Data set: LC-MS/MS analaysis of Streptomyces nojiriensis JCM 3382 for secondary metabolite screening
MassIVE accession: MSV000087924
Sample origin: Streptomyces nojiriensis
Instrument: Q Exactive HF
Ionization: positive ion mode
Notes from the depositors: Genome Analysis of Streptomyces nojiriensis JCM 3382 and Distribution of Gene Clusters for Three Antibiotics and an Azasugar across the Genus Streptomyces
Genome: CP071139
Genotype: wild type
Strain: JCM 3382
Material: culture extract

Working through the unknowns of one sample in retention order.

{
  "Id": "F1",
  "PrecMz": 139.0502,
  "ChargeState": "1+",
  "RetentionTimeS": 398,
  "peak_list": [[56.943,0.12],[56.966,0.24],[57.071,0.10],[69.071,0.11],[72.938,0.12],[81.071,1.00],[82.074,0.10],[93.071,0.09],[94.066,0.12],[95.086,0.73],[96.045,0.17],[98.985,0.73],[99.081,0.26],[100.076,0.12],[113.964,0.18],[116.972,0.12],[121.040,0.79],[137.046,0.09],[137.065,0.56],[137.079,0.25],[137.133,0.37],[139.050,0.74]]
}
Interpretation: Likely formula C6H6N2O2 ([M+H]+, ion C6H7N2O2+).

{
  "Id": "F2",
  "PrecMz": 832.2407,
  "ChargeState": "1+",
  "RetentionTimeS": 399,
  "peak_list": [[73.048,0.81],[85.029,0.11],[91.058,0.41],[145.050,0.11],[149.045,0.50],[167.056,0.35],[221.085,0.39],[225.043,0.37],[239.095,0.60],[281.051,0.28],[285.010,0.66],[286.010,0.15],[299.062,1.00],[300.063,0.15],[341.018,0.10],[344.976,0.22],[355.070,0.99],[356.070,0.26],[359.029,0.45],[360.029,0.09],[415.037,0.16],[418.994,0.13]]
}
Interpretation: Fragments with one fitting formula: 149.045 C5H9O5+, 85.029 C4H5O2+.

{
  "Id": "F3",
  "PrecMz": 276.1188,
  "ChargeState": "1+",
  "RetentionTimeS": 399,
  "peak_list": [[57.071,0.08,"C4H9+"],[60.082,0.21,"C3H10N+"],[69.034,0.10,"C4H5O+"],[84.045,0.31,"C4H6NO+"],[86.061,0.09,"C4H8NO+"],[101.071,0.11,"C4H9N2O+"],[114.092,0.12,"C6H12NO+"],[116.071,0.09,"C5H10NO2+"],[126.055,0.08,"C6H8NO2+"],[129.055,0.09,"C6H9O3+"],[130.050,1.00,"C5H8NO3+"],[138.055,0.15,"C7H8NO2+"],[144.066,0.08,"C6H10NO3+"],[147.077,0.42,"C5H11N2O3+"],[162.076,0.17,"C6H12NO4+"],[185.002,0.10],[196.061,0.09,"C9H10NO4+"],[217.082,0.28,"C8H13N2O5+"],[235.169,0.11],[244.075,0.47],[258.098,0.08],[274.128,0.08]]
}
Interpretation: Best ion formula, uncertain: C10H18N3O6+. Likely class: Carboxylic acids and derivatives.

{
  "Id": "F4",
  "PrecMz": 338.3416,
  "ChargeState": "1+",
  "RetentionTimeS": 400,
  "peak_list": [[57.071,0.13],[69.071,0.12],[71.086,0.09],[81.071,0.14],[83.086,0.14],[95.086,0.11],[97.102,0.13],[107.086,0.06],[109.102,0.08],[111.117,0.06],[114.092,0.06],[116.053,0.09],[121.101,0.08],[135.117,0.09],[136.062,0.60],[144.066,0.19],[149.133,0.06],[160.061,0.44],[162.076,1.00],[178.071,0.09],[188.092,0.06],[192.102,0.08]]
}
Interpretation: Best ion formula, uncertain: C22H44NO+. Some main peaks are unassigned, so the spectrum may be mixed.

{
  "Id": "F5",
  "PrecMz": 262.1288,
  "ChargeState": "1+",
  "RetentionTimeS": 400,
  "peak_list": [[56.050,0.05,"C3H6N+"],[57.071,0.05,"C4H9+"],[74.061,0.37,"C3H8NO+"],[84.045,0.09,"C4H6NO+"],[84.081,0.06,"C5H10N+"],[86.061,0.04,"C4H8NO+"],[86.097,0.08,"C5H12N+"],[98.061,0.10,"C5H8NO+"],[102.055,0.15,"C4H8NO2+"],[126.055,0.06,"C6H8NO2+"],[129.054,0.04,"C6H9O3+"],[131.082,0.05],[144.066,0.10,"C6H10NO3+"],[149.023,0.16,"C8H5O3+"],[162.076,0.78,"C6H12NO4+"],[199.108,0.08],[201.124,0.05],[218.102,0.04,"C9H16NO5+"],[244.118,0.05,"C11H18NO5+"],[245.113,0.18],[246.097,0.06],[262.128,1.00,"C11H20NO6+ precursor"]]
}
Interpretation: Best ion formula, uncertain: C11H20NO6+. Likely class: Carboxylic acids and derivatives.
Candidates for C11H19NO6 [M+H]+, with the chance of each: COC(=O)CCC(NC(=O)OC(C)(C)C)C(=O)O: 0.15; Boc-glu-ome, COC(=O)C(CCC(=O)O)NC(=O)OC(C)(C)C: 0.07; CC(=O)OCC(C(=O)O)N(C)C(=O)OC(C)(C)C: 0.05; other: 0.73

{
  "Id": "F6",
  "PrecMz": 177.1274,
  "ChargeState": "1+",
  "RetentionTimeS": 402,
  "peak_list": [[88.022,0.06],[91.055,0.06,"C7H7+"],[93.070,0.14,"C7H9+"],[98.060,0.06],[105.070,0.08,"C8H9+"],[107.086,0.13,"C8H11+"],[117.070,0.07,"C9H9+"],[119.086,0.15,"C9H11+"],[121.102,0.13,"C9H13+"],[130.050,0.08],[131.086,0.23,"C10H11+"],[136.062,0.31],[136.076,0.88],[137.079,0.08],[144.093,0.24,"C11H12+•"],[149.024,0.24],[158.081,0.06],[159.117,1.00,"C12H15+"],[160.061,0.08],[160.120,0.10],[161.060,0.21],[177.127,0.14,"C12H17O+ precursor"]]
}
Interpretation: Likely formula C12H16O ([M+H]+, ion C12H17O+).

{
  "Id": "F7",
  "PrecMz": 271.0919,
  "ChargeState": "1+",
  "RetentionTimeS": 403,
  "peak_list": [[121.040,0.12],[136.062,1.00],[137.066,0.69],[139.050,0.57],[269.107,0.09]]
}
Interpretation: Neutral losses: C5H8O4 to 139.050. Fragments with one fitting formula: 139.050 C6H7N2O2+, 136.062 C5H6N5+. Possible markers: 136.062 (protonated adenine).

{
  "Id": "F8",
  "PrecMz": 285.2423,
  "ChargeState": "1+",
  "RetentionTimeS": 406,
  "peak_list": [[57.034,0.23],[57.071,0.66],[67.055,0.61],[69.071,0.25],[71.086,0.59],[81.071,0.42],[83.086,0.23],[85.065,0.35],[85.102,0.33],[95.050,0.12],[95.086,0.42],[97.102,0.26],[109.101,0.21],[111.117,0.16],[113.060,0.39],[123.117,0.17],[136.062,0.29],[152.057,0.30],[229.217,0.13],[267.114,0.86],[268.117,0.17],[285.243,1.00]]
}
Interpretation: Fragments with one fitting formula: 123.117 C9H15+, 113.060 C6H9O2+, 111.117 C8H15+, 109.101 C8H13+, 97.102 C7H13+, 95.086 C7H11+, 85.102 C6H13+, 85.065 C5H9O+, 83.086 C6H11+, 81.071 C6H9+.

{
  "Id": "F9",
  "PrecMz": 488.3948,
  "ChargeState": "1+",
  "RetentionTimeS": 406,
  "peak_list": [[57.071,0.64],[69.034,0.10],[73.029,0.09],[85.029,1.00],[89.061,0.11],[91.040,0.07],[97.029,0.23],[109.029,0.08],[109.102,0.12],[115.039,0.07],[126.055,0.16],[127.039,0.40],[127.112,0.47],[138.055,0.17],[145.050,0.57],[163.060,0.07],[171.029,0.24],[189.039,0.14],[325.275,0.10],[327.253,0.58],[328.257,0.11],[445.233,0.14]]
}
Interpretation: Fragments with one fitting formula: 171.029 C7H7O5+, 138.055 C7H8NO2+, 127.112 C8H15O+, 127.039 C6H7O3+, 126.055 C6H8NO2+, 115.039 C5H7O3+, 109.102 C8H13+, 109.029 C6H5O2+, 97.029 C5H5O2+, 91.040 C3H7O3+, 85.029 C4H5O2+.

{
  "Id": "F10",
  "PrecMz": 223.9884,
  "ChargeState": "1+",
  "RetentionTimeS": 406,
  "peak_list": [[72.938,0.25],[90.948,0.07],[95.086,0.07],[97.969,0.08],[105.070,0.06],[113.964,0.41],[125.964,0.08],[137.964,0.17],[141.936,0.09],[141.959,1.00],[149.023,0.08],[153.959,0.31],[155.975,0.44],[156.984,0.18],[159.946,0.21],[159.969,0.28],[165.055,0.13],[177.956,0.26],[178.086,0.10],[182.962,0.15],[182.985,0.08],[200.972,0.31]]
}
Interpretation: Likely inorganic or metal-containing ion.

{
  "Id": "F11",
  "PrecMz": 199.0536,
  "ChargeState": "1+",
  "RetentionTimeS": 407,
  "peak_list": [[69.071,0.05,"C5H9+"],[74.097,0.07],[128.951,0.08],[153.048,0.12,"C7H9N2S+"],[158.154,0.05],[181.043,1.00,"C8H9N2OS+"],[182.046,0.10],[199.054,0.29,"C8H11N2O2S+ precursor"]]
}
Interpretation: Best ion formula, uncertain: C8H11N2O2S+.

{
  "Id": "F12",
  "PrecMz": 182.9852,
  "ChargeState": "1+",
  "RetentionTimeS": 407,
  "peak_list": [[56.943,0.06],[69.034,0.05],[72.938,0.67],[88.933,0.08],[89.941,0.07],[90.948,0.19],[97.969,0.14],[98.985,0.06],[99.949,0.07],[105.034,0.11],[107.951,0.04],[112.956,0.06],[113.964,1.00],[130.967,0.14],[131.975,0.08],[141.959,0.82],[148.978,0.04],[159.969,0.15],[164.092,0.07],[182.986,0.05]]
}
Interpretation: Likely inorganic or metal-containing ion.

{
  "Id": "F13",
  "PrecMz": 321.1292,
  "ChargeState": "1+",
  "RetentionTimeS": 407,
  "peak_list": [[81.034,0.08,"C5H5O+"],[144.066,0.27,"C6H10NO3+"],[160.061,0.32,"C6H10NO4+"],[162.076,1.00,"C6H12NO4+"],[163.080,0.07],[172.061,0.19,"C7H10NO4+"],[299.061,0.06],[303.118,0.13]]
}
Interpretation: Likely formula C12H20N2O8 ([M+H]+, ion C12H21N2O8+).

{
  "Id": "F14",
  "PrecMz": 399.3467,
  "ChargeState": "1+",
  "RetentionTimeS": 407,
  "peak_list": [[55.055,0.09,"C4H7+"],[57.071,0.50,"C4H9+"],[67.055,0.07,"C5H7+"],[70.066,0.06],[71.086,0.80,"C5H11+"],[81.071,0.05,"C6H9+"],[83.050,0.07,"C5H7O+"],[83.086,0.05,"C6H11+"],[85.102,0.49,"C6H13+"],[89.060,0.07],[95.086,0.05,"C7H11+"],[101.060,0.63,"C5H9O2+"],[109.102,0.06,"C8H13+"],[111.045,1.00,"C6H7O2+"],[112.048,0.06],[129.055,0.94,"C6H9O3+"],[130.058,0.06],[133.086,0.05],[147.065,0.10,"C6H11O4+"],[149.023,0.35],[199.073,0.05],[311.295,0.10,"C20H39O2+"]]
}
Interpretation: Likely formula C24H46O4 ([M+H]+, ion C24H47O4+). Likely class: Fatty Acyls.
Candidates for C24H46O4 [M+H]+, with the chance of each: bis(7-methyloctyl) hexanedioate, CC(C)CCCCCCOC(=O)CCCCC(=O)OCCCCCCC(C)C: 0.16; dinonyl hexanedioate, CCCCCCCCCOC(=O)CCCCC(=O)OCCCCCCCCC: 0.03; other: 0.81

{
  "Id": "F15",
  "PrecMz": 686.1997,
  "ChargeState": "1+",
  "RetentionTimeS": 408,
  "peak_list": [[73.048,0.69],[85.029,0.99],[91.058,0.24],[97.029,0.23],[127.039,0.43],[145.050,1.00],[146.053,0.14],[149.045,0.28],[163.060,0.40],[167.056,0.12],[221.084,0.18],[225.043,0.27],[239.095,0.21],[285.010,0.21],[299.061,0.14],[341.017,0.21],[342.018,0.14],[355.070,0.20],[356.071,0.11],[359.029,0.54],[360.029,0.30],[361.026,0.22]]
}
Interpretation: Fragments with one fitting formula: 149.045 C5H9O5+, 127.039 C6H7O3+, 97.029 C5H5O2+, 85.029 C4H5O2+.

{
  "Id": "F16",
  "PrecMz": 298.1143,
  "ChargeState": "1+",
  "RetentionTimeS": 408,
  "peak_list": [[88.022,0.04],[116.053,0.13],[136.062,1.00,"C5H6N5+"],[137.066,0.04],[178.073,0.06],[262.094,0.05,"C11H12N5O3+"],[280.104,0.05],[298.116,0.11,"C11H16N5O5+ precursor"]]
}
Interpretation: Best ion formula, uncertain: C11H16N5O5+. This spectrum alone may not be enough to confirm it.

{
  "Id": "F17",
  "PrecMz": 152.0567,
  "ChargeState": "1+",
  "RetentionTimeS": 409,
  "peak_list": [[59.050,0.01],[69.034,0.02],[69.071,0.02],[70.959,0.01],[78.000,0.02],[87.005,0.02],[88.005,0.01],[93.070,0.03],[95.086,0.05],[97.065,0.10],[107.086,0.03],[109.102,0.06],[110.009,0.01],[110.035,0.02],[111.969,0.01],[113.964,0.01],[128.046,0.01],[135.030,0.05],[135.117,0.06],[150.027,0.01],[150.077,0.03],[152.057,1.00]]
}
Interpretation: Composition C5H6N5O+; not identified further.

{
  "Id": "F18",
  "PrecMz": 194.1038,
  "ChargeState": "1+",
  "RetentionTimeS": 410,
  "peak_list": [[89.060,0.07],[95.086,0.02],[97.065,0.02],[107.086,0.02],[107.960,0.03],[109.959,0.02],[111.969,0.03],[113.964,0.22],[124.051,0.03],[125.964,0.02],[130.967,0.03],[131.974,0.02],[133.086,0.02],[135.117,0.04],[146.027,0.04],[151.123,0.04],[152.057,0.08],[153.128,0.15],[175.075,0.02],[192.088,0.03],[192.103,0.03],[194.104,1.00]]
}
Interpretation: Neutral losses: C3H6 to 152.057. Fragments with one fitting formula: 133.086 C6H13O3+, 124.051 C5H6N3O+, 89.060 C4H9O2+. Possible markers: 89.060 (polyethylene glycol unit).

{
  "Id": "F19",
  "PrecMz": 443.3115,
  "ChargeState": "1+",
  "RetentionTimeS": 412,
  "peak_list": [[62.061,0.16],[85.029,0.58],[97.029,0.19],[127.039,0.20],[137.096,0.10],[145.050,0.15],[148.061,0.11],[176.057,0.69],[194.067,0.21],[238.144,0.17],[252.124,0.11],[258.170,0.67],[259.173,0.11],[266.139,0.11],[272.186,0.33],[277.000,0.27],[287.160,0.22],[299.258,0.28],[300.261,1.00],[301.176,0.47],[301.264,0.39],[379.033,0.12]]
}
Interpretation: Fragments with one fitting formula: 127.039 C6H7O3+, 97.029 C5H5O2+, 85.029 C4H5O2+.

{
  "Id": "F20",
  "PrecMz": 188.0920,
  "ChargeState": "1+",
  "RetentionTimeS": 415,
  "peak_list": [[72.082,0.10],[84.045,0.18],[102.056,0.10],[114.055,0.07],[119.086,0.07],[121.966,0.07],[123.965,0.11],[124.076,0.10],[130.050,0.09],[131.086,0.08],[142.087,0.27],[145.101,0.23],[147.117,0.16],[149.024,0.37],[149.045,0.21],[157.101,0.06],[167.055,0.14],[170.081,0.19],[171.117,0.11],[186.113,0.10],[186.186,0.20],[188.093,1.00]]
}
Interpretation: Best ion formula, uncertain: C8H14NO4+. This spectrum alone may not be enough to confirm it.

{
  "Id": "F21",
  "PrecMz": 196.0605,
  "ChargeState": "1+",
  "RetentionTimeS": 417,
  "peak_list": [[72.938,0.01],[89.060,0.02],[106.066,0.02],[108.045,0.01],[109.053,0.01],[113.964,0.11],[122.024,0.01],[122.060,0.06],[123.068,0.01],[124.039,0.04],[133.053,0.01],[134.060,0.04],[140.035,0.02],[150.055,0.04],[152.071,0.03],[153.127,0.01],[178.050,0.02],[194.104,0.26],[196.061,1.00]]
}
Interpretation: Likely formula C9H9NO4 ([M+H]+, ion C9H10NO4+).

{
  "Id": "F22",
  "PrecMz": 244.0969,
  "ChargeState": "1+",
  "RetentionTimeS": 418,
  "peak_list": [[86.097,0.15],[96.045,0.73,"C5H6NO+"],[97.048,0.03],[103.055,0.23,"C8H7+"],[107.050,0.23,"C7H7O+"],[128.107,0.07],[131.049,0.64,"C9H7O+"],[132.053,0.07],[149.060,0.11,"C9H9O2+"],[188.092,0.19],[226.180,0.05],[229.082,0.05],[242.048,0.03],[244.097,1.00,"C14H14NO3+ precursor"]]
}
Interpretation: Best ion formula, uncertain: C14H14NO3+.
Candidates for C14H14NO3 [M]+, with the chance of each: 2-(3-hydroxypyridin-1-ium-1-yl)-3-phenylpropanoate, O=C(O)C(Cc1ccccc1)[n+]1cccc(O)c1: 0.30; other: 0.70
